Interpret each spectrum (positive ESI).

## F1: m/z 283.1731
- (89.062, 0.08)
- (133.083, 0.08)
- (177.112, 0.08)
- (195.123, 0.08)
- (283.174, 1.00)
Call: Ion formula probably C12H27O7+. Retention 147 s.

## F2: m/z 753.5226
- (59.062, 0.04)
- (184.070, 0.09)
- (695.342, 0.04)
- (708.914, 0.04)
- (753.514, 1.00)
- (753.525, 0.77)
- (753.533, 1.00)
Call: Ion formula probably C42H75NO8P+. The selected precursor is its M+1 isotope peak. Retention 409 s.

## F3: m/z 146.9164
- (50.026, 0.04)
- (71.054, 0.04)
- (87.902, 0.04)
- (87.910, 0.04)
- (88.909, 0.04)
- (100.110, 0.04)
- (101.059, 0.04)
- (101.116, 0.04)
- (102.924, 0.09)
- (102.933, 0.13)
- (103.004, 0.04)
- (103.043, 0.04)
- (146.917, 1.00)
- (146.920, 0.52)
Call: Reads as inorganic or metal-containing ion. Retention 1118 s.

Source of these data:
Organism: Homo sapiens
Study design: Plasma lipidomics of women with cervical intraepithelial neoplasia grades 1 and 2/3, cervical cancer, and healthy controls. The study asks how plasma lipids change along progression from normal to precancer to cancer.
Preparation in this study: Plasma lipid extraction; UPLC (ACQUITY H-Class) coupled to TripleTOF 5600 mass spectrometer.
Material: plasma
Title: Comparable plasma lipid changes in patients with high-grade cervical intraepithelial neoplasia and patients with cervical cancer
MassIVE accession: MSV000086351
